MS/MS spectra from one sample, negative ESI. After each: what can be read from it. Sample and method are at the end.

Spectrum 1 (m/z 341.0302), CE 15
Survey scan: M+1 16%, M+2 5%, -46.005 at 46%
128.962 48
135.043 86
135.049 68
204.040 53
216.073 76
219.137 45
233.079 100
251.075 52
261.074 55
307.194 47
Composition C14H13O8S-; not identified further. Another ion of the same compound would help confirm this. Much of the strong signal is not assigned to this ion. It comes off at 4.1 min.

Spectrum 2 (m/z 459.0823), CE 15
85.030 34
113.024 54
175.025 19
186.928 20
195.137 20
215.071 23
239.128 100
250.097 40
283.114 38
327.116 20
Formula: undetermined. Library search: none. The spectrum may be mixed. It comes off at 4.1 min.

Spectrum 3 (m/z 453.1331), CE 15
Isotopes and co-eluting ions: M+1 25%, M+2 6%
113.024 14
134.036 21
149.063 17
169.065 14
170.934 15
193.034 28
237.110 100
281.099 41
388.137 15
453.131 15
Ranked ion formulas (unconfirmed): C20H25N2O8S-, score 0.20. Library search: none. It comes off at 3.9 min.

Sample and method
MS platform: Waters SYNAPT G2-S
